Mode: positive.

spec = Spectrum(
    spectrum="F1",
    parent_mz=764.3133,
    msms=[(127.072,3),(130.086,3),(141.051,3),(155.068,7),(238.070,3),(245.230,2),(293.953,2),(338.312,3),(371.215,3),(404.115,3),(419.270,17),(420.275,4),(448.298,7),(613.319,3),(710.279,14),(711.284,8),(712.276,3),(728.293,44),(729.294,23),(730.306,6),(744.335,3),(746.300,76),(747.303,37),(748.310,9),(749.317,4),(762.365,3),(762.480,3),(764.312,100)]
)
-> Precursor loses H2O to 746.300, 2 H2O to 728.293, 3 H2O to 710.279. No formula scored well. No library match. RT = 568 s

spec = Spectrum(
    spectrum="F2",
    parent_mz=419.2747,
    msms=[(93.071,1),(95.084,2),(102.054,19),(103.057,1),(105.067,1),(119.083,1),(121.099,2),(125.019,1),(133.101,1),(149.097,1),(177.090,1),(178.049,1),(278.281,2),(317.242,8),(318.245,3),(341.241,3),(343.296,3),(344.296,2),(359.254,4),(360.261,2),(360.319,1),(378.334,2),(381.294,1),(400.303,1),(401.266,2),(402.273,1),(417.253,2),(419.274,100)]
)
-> Precursor loses C2H4O2 to 359.254. Low-mass fragments fit 133.101 C10H13+, 102.054 C4H8NO2+. Ranked ion formulas (unconfirmed): C20H39N2O7+ (score 0.35, explains 46%). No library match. RT = 569 s

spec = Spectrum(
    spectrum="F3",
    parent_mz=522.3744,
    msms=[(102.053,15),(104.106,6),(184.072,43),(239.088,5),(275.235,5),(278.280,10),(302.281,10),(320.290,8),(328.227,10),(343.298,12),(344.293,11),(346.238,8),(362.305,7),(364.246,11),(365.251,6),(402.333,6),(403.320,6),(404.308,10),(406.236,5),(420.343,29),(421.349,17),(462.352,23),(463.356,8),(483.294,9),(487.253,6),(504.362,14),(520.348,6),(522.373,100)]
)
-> Precursor loses H2O to 504.362, C2H4O2 to 462.352. Low-mass fragments fit 104.106 C5H14NO+, 102.053 C4H8NO2+. No formula scored well. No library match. RT = 570 s

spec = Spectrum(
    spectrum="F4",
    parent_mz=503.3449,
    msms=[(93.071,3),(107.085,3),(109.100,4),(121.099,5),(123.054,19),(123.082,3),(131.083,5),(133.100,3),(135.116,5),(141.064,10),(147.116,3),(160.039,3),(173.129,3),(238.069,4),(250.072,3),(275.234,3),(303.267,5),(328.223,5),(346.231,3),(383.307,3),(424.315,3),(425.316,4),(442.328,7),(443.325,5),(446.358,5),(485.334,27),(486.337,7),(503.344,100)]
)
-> Precursor loses H2O to 485.334, C2H4O2 to 443.325. Low-mass fragments fit 147.116 C11H15+, 135.116 C10H15+, 109.100 C8H13+, 107.085 C8H11+, 93.071 C7H9+. No formula scored well. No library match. RT = 572 s

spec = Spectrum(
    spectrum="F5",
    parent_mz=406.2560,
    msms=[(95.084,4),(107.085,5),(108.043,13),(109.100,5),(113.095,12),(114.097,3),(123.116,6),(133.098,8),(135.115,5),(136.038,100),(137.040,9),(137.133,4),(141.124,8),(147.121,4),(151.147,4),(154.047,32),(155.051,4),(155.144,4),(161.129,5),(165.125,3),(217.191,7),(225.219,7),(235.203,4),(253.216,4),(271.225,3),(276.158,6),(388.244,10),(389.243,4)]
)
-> Precursor loses H2O to 388.244. Ion C23H36NO5+, likely [M+H]+ of C23H35NO5; structure open. (p = 0.81). RT = 574 s.
Possible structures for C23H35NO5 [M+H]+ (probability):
  CCCCCCC(=O)CCCCCCCCC(=O)Nc1ccc(O)c(C(=O)O)c1 (in silico) (0.11)
  something else (0.89)

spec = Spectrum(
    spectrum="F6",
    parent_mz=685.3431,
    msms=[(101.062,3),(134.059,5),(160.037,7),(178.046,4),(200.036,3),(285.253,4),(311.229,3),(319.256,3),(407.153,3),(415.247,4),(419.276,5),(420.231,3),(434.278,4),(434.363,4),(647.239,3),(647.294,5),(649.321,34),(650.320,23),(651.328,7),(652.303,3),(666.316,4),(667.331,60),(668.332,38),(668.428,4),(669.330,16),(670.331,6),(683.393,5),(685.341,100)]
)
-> Precursor loses H2O to 667.331, 2 H2O to 649.321. No formula scored well. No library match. RT = 575 s

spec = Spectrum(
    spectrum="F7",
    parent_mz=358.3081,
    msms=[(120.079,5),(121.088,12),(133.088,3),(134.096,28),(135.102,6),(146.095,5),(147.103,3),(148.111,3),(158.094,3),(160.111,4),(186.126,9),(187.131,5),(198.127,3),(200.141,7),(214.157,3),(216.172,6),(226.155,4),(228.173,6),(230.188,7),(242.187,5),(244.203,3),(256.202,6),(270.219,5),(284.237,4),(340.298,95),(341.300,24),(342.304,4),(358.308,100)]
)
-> Precursor loses H2O to 340.298. Low-mass fragments fit 134.096 C9H12N+. Ranked ion formulas (unconfirmed): C24H40NO+ (score 0.90, explains 58%); C22H41NNaO+ (score 0.09, explains 75%). If right, neutral C24H39NO, [M+H]+. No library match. RT = 576 s

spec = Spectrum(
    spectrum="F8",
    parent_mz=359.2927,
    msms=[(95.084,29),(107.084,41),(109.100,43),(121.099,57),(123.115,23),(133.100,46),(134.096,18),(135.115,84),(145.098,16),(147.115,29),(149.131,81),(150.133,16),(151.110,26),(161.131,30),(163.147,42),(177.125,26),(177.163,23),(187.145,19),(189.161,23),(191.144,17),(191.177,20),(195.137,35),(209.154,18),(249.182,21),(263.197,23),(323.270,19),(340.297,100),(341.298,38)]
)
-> Precursor loses 2 H2O to 323.270. Composition C24H39O2+; not identified further. RT = 582 s

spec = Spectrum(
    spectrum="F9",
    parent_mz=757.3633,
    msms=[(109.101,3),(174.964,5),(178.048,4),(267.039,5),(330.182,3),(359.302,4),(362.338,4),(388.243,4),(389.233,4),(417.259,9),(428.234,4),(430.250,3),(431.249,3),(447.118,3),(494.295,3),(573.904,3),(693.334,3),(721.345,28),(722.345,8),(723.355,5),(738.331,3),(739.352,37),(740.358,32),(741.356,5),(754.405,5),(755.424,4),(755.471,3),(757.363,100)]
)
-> Precursor loses H2O to 739.352, 2 H2O to 721.345. Low-mass fragments fit 109.101 C8H13+. Ranked ion formulas (unconfirmed): C41H54N2NaO10+ (score 0.27, explains 79%); C38H53N4O12+ (score 0.16, explains 80%). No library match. RT = 583 s

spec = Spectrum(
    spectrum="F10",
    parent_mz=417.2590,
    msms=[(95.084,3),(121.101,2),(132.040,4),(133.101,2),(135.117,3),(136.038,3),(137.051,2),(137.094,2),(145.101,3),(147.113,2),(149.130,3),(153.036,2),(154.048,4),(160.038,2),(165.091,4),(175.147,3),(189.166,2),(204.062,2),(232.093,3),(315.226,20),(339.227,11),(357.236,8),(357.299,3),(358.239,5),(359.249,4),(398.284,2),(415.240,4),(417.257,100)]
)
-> Precursor loses C2H4O2 to 357.236. Low-mass fragments fit 145.101 C11H13+, 135.117 C10H15+, 133.101 C10H13+, 121.101 C9H13+. Ranked ion formulas (unconfirmed): C20H37N2O7+ (score 0.10, explains 65%). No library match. RT = 584 s

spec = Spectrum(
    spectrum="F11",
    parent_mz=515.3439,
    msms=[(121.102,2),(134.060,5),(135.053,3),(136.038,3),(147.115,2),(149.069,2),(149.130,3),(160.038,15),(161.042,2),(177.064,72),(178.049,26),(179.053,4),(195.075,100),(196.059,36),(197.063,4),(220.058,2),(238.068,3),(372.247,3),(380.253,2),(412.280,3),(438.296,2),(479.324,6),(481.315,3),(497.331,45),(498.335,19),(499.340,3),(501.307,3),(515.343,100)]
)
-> Precursor loses H2O to 497.331. Ranked ion formulas (unconfirmed): C28H48N2NaO5+ (score 0.32, explains 83%). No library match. RT = 585 s

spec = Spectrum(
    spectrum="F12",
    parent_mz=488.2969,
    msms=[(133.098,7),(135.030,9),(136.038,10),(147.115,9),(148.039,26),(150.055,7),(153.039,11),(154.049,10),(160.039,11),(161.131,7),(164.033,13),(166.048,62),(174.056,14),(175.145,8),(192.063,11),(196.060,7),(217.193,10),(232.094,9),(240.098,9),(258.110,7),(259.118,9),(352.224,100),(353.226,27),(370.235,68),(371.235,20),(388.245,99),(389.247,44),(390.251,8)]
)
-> Ion C28H42NO6+, likely [M+H]+ of C28H41NO6; structure open. (p = 0.76). RT = 586 s

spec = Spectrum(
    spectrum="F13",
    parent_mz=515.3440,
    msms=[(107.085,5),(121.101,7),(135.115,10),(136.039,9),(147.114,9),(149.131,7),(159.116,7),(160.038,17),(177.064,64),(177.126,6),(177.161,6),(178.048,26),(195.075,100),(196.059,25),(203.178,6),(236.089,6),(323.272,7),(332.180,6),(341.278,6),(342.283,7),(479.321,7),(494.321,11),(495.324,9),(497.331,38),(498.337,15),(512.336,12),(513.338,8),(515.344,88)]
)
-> Precursor loses H2O to 497.331. Low-mass fragments fit 159.116 C12H15+, 121.101 C9H13+, 107.085 C8H11+. Ranked ion formulas (unconfirmed): C28H48N2NaO5+ (score 0.26, explains 78%). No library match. RT = 587 s

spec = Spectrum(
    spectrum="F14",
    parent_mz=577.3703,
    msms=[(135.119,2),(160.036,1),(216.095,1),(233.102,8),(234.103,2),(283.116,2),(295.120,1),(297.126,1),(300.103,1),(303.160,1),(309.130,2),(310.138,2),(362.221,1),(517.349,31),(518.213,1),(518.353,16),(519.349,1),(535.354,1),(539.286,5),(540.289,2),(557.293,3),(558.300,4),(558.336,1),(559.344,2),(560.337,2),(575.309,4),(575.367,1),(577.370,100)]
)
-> Precursor loses C2H4O2 to 517.349. Ion formula probably C31H54NaO8+. (p = 0.64). RT = 587 s

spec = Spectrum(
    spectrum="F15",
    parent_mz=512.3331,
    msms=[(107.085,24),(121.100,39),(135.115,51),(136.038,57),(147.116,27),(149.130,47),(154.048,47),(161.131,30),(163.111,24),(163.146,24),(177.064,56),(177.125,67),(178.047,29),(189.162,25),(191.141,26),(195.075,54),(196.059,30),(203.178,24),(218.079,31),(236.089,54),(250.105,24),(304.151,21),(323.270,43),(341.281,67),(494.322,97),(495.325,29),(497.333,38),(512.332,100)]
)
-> Precursor loses H2O to 494.322. Ion formula probably C31H46NO5+. This scan alone may not settle the call. (p = 0.88). RT = 588 s

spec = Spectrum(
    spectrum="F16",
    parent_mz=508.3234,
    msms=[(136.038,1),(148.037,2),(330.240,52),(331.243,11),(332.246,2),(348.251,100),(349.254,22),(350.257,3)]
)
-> Ion formula probably C28H46NO7+. (p = 0.79). RT = 592 s

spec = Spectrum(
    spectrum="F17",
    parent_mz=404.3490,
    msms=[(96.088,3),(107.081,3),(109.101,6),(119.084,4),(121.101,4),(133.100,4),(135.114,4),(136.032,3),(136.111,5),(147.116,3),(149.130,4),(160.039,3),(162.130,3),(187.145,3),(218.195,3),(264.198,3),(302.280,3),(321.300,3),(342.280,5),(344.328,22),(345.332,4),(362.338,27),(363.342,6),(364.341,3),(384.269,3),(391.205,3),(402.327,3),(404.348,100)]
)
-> Precursor loses C2H2O to 362.338, C2H4O2 to 344.328. Low-mass fragments fit 147.116 C11H15+, 121.101 C9H13+, 109.101 C8H13+. Ranked ion formulas (unconfirmed): C26H46NO2+ (score 0.29, explains 48%). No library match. RT = 593 s

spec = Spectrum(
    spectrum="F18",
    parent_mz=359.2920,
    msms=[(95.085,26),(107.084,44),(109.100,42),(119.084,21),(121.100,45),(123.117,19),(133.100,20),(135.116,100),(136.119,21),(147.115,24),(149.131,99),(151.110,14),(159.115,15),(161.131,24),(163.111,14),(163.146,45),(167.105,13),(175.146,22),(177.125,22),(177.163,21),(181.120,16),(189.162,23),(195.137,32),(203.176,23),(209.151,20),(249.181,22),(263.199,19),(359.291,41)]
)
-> Tentatively Lithocholic acid, CC(CCC(=O)O)C1CCC2C3CCC4CC(O)CCC4(C)C3CCC12C or a related isomer (C24H40O3, [M+H-H2O]+). Class: Steroids and steroid derivatives. (p = 0.54). RT = 595 s.
Possible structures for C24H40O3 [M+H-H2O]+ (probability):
  Lithocholic acid, CC(CCC(=O)O)C1CCC2C3CCC4CC(O)CCC4(C)C3CCC12C (0.42)
  CC(CCC(=O)O)C1CCC2C3CCC4CCCC(O)C4(C)C3CCC12C (0.04)
  CC(CCC1CCC2C3CCC4CC(O)CCC4(C)C3CCC12C)C(=O)O (0.03)
  something else (0.51)

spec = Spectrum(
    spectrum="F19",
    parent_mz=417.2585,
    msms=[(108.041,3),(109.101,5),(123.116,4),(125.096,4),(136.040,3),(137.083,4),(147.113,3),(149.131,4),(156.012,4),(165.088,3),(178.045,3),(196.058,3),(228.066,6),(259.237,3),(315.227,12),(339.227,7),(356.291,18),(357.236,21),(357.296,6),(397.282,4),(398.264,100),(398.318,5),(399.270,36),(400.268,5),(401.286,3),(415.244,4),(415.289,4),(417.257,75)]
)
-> Precursor loses C2H4O2 to 357.236. Low-mass fragments fit 109.101 C8H13+. No formula scored well. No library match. RT = 596 s

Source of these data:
Organisms in the study include: Homo sapiens, Rattus norvegicus
Acquired on: maXis
Preparation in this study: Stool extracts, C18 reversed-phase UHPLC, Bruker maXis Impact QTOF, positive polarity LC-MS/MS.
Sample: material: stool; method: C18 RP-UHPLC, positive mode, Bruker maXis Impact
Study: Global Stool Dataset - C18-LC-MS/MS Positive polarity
